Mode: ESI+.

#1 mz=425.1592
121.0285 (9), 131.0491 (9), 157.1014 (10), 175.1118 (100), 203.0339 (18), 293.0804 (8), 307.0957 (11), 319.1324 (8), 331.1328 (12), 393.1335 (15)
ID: Tentatively Butyrolactone I, COC(=O)C1(Cc2ccc(O)c(CC=C(C)C)c2)OC(=O)C(O)=C1c1ccc(O)cc1 or a related isomer (C24H24O7, [M+H]+). Retention 10.7 min.
Ranked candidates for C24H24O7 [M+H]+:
  Butyrolactone I, COC(=O)C1(Cc2ccc(O)c(CC=C(C)C)c2)OC(=O)C(O)=C1c1ccc(O)cc1 45%
  Butyrolactone VIII, COC(=O)C1(O)OC(=O)C(Cc2ccc(O)c(CC=C(C)C)c2)=C1c1ccc(O)cc1 4%
  other 51%
Peak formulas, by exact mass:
  m/z 393.1335 C23H21O6+ (loss of CH4O)
  m/z 331.1328 C22H19O3+ (loss of C2H6O4)
  m/z 319.1324 C21H19O3+
  m/z 307.0957 C19H15O4+
  m/z 293.0804 C18H13O4+
  m/z 203.0339 C11H7O4+
  m/z 175.1118 C12H15O+
  m/z 157.1014 C12H13+
  m/z 131.0491 C9H7O+
  m/z 121.0285 C7H5O2+

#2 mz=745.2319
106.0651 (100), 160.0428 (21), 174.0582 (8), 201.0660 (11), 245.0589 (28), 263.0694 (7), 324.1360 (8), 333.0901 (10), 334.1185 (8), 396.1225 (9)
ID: Tentative composition C33H41N6O10S2+. Retention 10.7 min.
Peak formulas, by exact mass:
  m/z 174.0582 C7H12NO2S+
  m/z 160.0428 C6H10NO2S+
  m/z 106.0651 C7H8N+

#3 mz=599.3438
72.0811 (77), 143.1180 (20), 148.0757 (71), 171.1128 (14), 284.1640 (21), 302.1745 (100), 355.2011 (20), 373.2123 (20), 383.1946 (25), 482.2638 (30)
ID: Tentative composition C32H47N4O7+. Retention 10.7 min.
Peak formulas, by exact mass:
  m/z 482.2638 C27H36N3O5+
  m/z 383.1946 C19H29NO7+•
  m/z 373.2123 C21H29N2O4+
  m/z 355.2011 C21H27N2O3+
  m/z 302.1745 C18H24NO3+
  m/z 284.1640 C18H22NO2+
  m/z 171.1128 C8H15N2O2+
  m/z 148.0757 C9H10NO+
  m/z 143.1180 C7H15N2O+
  m/z 72.0811 C4H10N+

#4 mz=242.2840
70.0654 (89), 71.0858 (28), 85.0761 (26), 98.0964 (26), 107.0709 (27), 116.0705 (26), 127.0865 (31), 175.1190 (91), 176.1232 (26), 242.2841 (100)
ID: Tentative composition C16H36N+. Much of the strong signal is not assigned to this ion. Retention 10.8 min.

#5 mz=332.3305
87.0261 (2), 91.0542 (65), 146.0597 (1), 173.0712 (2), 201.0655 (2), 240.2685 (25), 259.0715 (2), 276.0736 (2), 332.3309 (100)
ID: [M]+ of C23H42N; probably Benzyl-dimethyl-tetradecylammonium, CCCCCCCCCCCCCC[N+](C)(C)Cc1ccccc1 or a near isomer. Class: Benzene and substituted derivatives. Retention 10.8 min.
Ranked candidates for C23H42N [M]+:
  Benzyl-dimethyl-tetradecylammonium, CCCCCCCCCCCCCC[N+](C)(C)Cc1ccccc1 42%
  benzyl-ethyl-methyl-tridecylazanium, CCCCCCCCCCCCC[N+](C)(CC)Cc1ccccc1 5%
  other 53%
Peak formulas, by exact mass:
  m/z 332.3309 C23H42N+ precursor
  m/z 240.2685 C16H34N+ (loss of C7H8)
  m/z 91.0542 C7H7+

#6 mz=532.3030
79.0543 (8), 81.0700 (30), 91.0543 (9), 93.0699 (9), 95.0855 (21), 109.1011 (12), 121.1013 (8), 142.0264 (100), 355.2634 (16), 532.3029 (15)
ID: Likely formula C26H46NO8P ([M+H]+, ion C26H47NO8P+). Retention 10.9 min.
Ranked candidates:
  CC1CCCC=CCCCCCCCCC(O)CC2OC2C(OP(=O)(O)OCCN)CC=CC(=O)O1 as [M+H]+ (in silico) 10%
  JBIR-19, CC1CCCC=CCCCCCCCCC(O)C(O)C2OC2C(OP(=O)(O)OCCN)CCCC(=O)O1 as [M+H-H2O]+ 4%
  CC1CCCC=CCCCCCCCCCC(O)C2OC2C(OP(=O)(O)OCCN)CC=CC(=O)O1 as [M+H]+ (in silico) 3%
  other 83%
Peak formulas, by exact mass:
  m/z 532.3029 C26H47NO8P+ precursor
  m/z 355.2634 C24H35O2+
  m/z 142.0264 C2H9NO4P+
  m/z 121.1013 C9H13+
  m/z 109.1011 C8H13+
  m/z 95.0855 C7H11+
  m/z 93.0699 C7H9+
  m/z 91.0543 C7H7+
  m/z 81.0700 C6H9+
  m/z 79.0543 C6H7+

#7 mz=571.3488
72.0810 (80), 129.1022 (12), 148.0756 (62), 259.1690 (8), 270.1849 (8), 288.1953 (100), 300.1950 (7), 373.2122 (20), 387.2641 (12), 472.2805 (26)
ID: Ranked ion formulas (unconfirmed): C31H47N4O6+ (100% of fragment height). Low-mass fragments fit 129.1022 C6H13N2O+, 72.0810 C4H10N+. Retention 10.9 min.

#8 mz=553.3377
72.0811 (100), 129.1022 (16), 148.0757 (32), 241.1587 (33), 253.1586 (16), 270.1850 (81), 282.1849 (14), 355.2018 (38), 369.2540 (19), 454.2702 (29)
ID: Ranked ion formulas (unconfirmed): C31H45N4O5+ (100% of fragment height). Low-mass fragments fit 129.1022 C6H13N2O+, 72.0811 C4H10N+. Retention 10.9 min.

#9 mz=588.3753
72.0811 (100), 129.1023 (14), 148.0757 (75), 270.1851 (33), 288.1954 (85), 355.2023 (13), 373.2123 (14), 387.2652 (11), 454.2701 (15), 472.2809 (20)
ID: Ranked ion formulas (unconfirmed): C31H50N5O6+ (97% of fragment height). Low-mass fragments fit 129.1023 C6H13N2O+, 72.0811 C4H10N+. Retention 10.9 min.

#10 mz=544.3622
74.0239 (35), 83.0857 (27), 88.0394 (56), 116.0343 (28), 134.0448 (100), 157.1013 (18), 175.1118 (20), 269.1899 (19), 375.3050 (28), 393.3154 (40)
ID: Tentative composition C32H50NO6+. Retention 10.9 min.
Peak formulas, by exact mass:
  m/z 393.3154 C28H41O+
  m/z 375.3050 C28H39+
  m/z 269.1899 C19H25O+
  m/z 175.1118 C12H15O+
  m/z 157.1013 C12H13+
  m/z 134.0448 C4H8NO4+
  m/z 116.0343 C4H6NO3+
  m/z 88.0394 C3H6NO2+
  m/z 83.0857 C6H11+
  m/z 74.0239 C2H4NO2+

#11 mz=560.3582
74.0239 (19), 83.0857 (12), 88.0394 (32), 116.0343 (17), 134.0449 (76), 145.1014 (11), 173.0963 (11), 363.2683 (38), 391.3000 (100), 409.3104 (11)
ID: Likely formula C32H49NO7 ([M+H]+, ion C32H50NO7+). Retention 11.0 min.
Peak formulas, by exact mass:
  m/z 409.3104 C28H41O2+
  m/z 391.3000 C28H39O+
  m/z 363.2683 C26H35O+
  m/z 173.0963 C12H13O+
  m/z 145.1014 C11H13+
  m/z 134.0449 C4H8NO4+
  m/z 116.0343 C4H6NO3+
  m/z 88.0394 C3H6NO2+
  m/z 83.0857 C6H11+
  m/z 74.0239 C2H4NO2+

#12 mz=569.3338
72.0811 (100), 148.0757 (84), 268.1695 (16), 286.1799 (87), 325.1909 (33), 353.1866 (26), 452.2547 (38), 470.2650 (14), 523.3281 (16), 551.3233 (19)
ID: Likely formula C31H44N4O6 ([M+H]+, ion C31H45N4O6+). Retention 11.0 min.
Peak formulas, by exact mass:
  m/z 551.3233 C31H43N4O5+ (loss of H2O)
  m/z 523.3281 C30H43N4O4+ (loss of CH2O2)
  m/z 470.2650 C26H36N3O5+ (loss of C5H9NO)
  m/z 452.2547 C26H34N3O4+
  m/z 353.1866 C21H25N2O3+
  m/z 325.1909 C20H25N2O2+
  m/z 286.1799 C18H24NO2+
  m/z 268.1695 C18H22NO+
  m/z 148.0757 C9H10NO+
  m/z 72.0811 C4H10N+

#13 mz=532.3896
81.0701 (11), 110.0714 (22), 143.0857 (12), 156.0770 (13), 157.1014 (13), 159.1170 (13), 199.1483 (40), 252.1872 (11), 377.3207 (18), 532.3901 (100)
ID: Ranked ion formulas (unconfirmed): C34H50N3O2+ (100% of fragment height). Low-mass fragments fit 159.1170 C12H15+, 157.1014 C12H13+, 143.0857 C11H11+, 110.0714 C5H8N3+, 81.0701 C6H9+. Often a marker: 110.0714 (histidine immonium); isomers are possible. Retention 11.0 min.

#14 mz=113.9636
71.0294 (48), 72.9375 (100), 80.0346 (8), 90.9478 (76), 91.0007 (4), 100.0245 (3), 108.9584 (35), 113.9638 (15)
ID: Reads as iron adduct ion (FeC2H4NO+). Retention 11.1 min.

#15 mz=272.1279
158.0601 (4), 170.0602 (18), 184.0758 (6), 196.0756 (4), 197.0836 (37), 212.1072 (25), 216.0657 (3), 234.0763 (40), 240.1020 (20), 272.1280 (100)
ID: Tentative composition C16H18NO3+. Retention 11.1 min.
Peak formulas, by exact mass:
  m/z 272.1280 C16H18NO3+ precursor
  m/z 240.1020 C15H14NO2+ (loss of CH4O)
  m/z 216.0657 C12H10NO3+ (loss of C4H8)
  m/z 212.1072 C14H14NO+ (loss of C2H4O2)
  m/z 197.0836 C13H11NO+•
  m/z 196.0756 C13H10NO+ (loss of C3H8O2)
  m/z 184.0758 C12H10NO+ (loss of C4H8O2)
  m/z 170.0602 C11H8NO+
  m/z 158.0601 C10H8NO+

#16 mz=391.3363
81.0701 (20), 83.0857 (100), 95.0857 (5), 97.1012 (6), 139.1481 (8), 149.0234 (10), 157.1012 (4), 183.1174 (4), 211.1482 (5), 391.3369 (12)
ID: Tentative composition C29H43+. Retention 11.1 min.
Peak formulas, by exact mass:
  m/z 391.3369 C29H43+ precursor
  m/z 211.1482 C16H19+
  m/z 183.1174 C14H15+
  m/z 157.1012 C12H13+
  m/z 139.1481 C10H19+
  m/z 97.1012 C7H13+
  m/z 95.0857 C7H11+
  m/z 83.0857 C6H11+
  m/z 81.0701 C6H9+

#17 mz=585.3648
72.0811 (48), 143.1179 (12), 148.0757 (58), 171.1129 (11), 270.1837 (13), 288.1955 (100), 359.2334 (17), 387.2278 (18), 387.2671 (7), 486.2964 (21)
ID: Tentative composition C32H49N4O6+. Retention 11.2 min.
Peak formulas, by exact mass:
  m/z 486.2964 C27H40N3O5+ (loss of C5H9NO)
  m/z 387.2278 C22H31N2O4+
  m/z 359.2334 C21H31N2O3+
  m/z 288.1955 C18H26NO2+
  m/z 171.1129 C8H15N2O2+
  m/z 148.0757 C9H10NO+
  m/z 143.1179 C7H15N2O+
  m/z 72.0811 C4H10N+

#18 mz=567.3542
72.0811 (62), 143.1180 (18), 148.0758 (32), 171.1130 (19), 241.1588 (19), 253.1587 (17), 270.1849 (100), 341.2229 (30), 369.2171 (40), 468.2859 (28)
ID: Low-mass fragments fit 171.1130 C8H15N2O2+, 143.1180 C7H15N2O+, 72.0811 C4H10N+. Retention 11.2 min.

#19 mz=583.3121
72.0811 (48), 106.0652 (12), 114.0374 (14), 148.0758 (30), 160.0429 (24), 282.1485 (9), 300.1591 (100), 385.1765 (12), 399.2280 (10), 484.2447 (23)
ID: Tentative composition C31H43N4O7+. Retention 11.2 min.
Peak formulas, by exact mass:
  m/z 484.2447 C26H34N3O6+ (loss of C5H9NO)
  m/z 399.2280 C23H31N2O4+
  m/z 385.1765 C21H25N2O5+
  m/z 300.1591 C18H22NO3+
  m/z 282.1485 C18H20NO2+
  m/z 148.0758 C9H10NO+
  m/z 106.0652 C7H8N+
  m/z 72.0811 C4H10N+

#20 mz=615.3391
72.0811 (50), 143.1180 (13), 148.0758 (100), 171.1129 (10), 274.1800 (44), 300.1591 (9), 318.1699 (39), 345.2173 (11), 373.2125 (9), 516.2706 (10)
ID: Tentative composition C32H47N4O8+. Retention 11.2 min.
Peak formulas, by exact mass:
  m/z 516.2706 C27H38N3O7+ (loss of C5H9NO)
  m/z 373.2125 C21H29N2O4+
  m/z 345.2173 C20H29N2O3+
  m/z 318.1699 C18H24NO4+
  m/z 300.1591 C18H22NO3+
  m/z 274.1800 C17H24NO2+
  m/z 171.1129 C8H15N2O2+
  m/z 148.0758 C9H10NO+
  m/z 143.1180 C7H15N2O+
  m/z 72.0811 C4H10N+

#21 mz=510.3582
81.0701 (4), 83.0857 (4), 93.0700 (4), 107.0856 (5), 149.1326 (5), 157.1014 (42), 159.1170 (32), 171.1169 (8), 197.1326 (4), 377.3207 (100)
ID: Tentative composition C32H48NO4+. Retention 11.2 min.
Peak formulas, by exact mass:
  m/z 377.3207 C28H41+
  m/z 171.1169 C13H15+
  m/z 159.1170 C12H15+
  m/z 157.1014 C12H13+
  m/z 149.1326 C11H17+
  m/z 107.0856 C8H11+
  m/z 93.0700 C7H9+
  m/z 83.0857 C6H11+

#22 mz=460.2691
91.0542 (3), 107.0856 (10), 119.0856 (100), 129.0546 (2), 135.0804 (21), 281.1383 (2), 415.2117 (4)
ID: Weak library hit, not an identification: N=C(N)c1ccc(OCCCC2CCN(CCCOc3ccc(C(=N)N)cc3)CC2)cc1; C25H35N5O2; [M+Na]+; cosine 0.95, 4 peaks. Ranked ion formulas (unconfirmed): C26H38NO6+ (100% of fragment height). Assuming C26H38NO6+: peaks explained: 415.2117 C24H31O6+, 135.0804 C9H11O+, 119.0856 C9H11+, 107.0856 C8H11+. Retention 11.2 min.

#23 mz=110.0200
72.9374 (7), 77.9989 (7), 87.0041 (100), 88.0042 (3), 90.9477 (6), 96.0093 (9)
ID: Reads as magnesium adduct ion (MgC2H4N3O+). Retention 11.3 min.

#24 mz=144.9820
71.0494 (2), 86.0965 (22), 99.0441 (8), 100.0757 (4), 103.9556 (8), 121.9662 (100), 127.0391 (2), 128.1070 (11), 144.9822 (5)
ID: Reads as inorganic or metal-containing ion. A better scan would help confirm this. Retention 11.5 min.

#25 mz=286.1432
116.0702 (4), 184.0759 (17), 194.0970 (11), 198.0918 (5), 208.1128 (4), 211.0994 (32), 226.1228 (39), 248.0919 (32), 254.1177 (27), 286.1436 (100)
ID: Precursor loses CH4O to 254.1177, C2H4O2 to 226.1228. Low-mass fragments fit 116.0702 C5H10NO2+. Retention 11.5 min.

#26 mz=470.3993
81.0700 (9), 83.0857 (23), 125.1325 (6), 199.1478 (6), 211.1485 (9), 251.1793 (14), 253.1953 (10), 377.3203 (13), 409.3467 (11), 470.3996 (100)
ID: Ranked ion formulas (unconfirmed): C31H52NO2+ (96% of fragment height). Top candidate: [M+H]+ of C31H51NO2. Assuming C31H52NO2+: peaks explained: 409.3467 C29H45O+, 377.3203 C28H41+, 253.1953 C19H25+, 251.1793 C19H23+, 211.1485 C16H19+, 199.1478 C15H19+, 125.1325 C9H17+, 83.0857 C6H11+, 81.0700 C6H9+. Retention 11.6 min.

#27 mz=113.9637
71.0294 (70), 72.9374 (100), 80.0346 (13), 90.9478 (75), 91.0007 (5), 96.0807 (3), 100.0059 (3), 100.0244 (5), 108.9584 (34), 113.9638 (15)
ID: Reads as iron adduct ion (FeC2H4NO+). Retention 11.6 min.

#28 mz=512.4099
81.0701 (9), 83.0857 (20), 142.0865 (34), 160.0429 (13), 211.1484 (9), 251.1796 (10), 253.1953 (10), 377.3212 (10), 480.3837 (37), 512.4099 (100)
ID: Ranked ion formulas (unconfirmed): C33H54NO3+ (90% of fragment height). Assuming C33H54NO3+: assigned ions: 480.3837 C32H50NO2+, 377.3212 C28H41+, 253.1953 C19H25+, 251.1796 C19H23+, 211.1484 C16H19+, 142.0865 C7H12NO2+, 83.0857 C6H11+, 81.0701 C6H9+. Precursor loses CH4O to 480.3837. Retention 11.6 min.

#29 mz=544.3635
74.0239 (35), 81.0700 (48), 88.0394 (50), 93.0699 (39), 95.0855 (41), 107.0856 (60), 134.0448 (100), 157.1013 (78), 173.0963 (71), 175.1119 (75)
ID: Likely formula C32H49NO6 ([M+H]+, ion C32H50NO6+). Retention 11.6 min.
Peak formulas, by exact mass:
  m/z 175.1119 C12H15O+
  m/z 173.0963 C12H13O+
  m/z 157.1013 C12H13+
  m/z 134.0448 C4H8NO4+
  m/z 107.0856 C8H11+
  m/z 95.0855 C7H11+
  m/z 93.0699 C7H9+
  m/z 88.0394 C3H6NO2+
  m/z 81.0700 C6H9+
  m/z 74.0239 C2H4NO2+

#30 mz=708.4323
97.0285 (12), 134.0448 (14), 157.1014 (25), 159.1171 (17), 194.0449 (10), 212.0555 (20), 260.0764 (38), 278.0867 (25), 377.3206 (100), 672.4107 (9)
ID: Ranked ion formulas (unconfirmed): C38H62NO11+ (100% of fragment height). Top candidate: [M+H]+ of C38H61NO11. Assuming C38H62NO11+: fragments: 672.4107 C38H58NO9+, 377.3206 C28H41+, 278.0867 C10H16NO8+, 260.0764 C10H14NO7+, 212.0555 C9H10NO5+, 194.0449 C9H8NO4+, 159.1171 C12H15+, 157.1014 C12H13+, 134.0448 C4H8NO4+, 97.0285 C5H5O2+. Retention 11.6 min.

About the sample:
Sample origin: Ampelomyces
Instrument: Q Exactive
Extract: methanol-water (1:1)
Material: fungal Mycelia
Time: 1 month
Method: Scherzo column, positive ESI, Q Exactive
Data set: Tomato Endophyte Positive Mode
